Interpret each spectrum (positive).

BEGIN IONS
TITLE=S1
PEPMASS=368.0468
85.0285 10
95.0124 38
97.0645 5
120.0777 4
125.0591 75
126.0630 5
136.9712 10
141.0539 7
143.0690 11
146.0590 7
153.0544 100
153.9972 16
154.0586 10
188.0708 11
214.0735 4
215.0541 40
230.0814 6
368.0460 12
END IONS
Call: By mass alone: 95.0124 C5H3O2+, 85.0285 C4H5O2+. Ranked ion formulas (unconfirmed): C10H15N3O10P+ (score 0.08, explains 97%). Retention time: 0.6 min.

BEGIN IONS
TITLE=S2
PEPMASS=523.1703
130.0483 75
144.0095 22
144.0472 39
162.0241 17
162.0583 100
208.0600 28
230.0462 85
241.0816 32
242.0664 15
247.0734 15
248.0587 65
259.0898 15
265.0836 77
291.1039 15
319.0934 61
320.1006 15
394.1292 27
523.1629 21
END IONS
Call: Neutral losses: C5H7NO3 to 394.1292. Retention time: 0.7 min.

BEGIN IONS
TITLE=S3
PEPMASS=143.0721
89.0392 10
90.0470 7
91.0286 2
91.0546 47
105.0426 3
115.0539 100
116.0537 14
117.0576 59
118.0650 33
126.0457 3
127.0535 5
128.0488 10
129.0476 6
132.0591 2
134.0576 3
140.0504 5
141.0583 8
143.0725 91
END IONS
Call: Neutral losses: 3 H2O to 89.0392. By mass alone: 128.0488 C9H6N+, 127.0535 C10H7+, 115.0539 C9H7+, 91.0546 C7H7+, 89.0392 C7H5+. Retention time: 0.9 min.

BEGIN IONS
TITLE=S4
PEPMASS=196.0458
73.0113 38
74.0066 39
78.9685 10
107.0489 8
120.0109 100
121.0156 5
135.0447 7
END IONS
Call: Ranked ion formulas (unconfirmed): C6H14NO2S2+ (score 0.54, explains 67%). If right, neutral C6H13NO2S2, [M+H]+. If C6H14NO2S2+: peaks explained: 120.0109 C3H6NO2S+, 74.0066 C2H4NS+, 73.0113 C3H5S+. Retention time: 1.1 min.

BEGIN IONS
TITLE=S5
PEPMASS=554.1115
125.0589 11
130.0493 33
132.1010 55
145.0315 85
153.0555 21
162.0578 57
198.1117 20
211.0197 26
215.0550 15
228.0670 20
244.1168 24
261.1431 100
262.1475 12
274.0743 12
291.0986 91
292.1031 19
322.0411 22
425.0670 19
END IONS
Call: Neutral losses: C5H7NO3 to 425.0670. By mass alone: 130.0493 C5H8NO3+. Retention time: 1.2 min.

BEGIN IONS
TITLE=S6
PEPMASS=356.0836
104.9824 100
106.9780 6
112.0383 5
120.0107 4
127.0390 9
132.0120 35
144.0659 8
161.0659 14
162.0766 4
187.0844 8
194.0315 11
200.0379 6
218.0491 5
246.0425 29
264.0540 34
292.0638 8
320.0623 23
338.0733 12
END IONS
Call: Neutral losses: H2O to 338.0733, 2 H2O to 320.0623, C6H10O5 to 194.0315. By mass alone: 144.0659 C6H10NO3+, 127.0390 C6H7O3+. Retention time: 1.2 min.

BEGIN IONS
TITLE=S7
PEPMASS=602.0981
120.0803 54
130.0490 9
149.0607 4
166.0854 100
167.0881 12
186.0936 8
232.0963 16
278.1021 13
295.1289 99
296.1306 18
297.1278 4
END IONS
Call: By mass alone: 130.0490 C5H8NO3+, 120.0803 C8H10N+. Retention time: 1.6 min.

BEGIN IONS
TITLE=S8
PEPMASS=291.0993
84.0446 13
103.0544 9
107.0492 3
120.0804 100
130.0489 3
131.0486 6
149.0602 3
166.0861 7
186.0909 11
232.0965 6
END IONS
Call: By mass alone: 120.0804 C8H10N+, 103.0544 C8H7+, 84.0446 C4H6NO+. Retention time: 1.6 min.

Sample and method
Source given for the study: food metagenome
Acquired on: maXis
Study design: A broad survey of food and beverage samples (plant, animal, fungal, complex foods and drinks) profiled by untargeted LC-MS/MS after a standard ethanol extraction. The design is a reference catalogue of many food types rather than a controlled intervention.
Material: Onions_mature_raw
Extract: ethanol-water (19:1)
Method: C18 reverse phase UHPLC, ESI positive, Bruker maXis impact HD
Setting: solid material, frozen
Food category: food_source_plant
Dataset: GFOP - Food - Beverage - Data set 1
Keywords: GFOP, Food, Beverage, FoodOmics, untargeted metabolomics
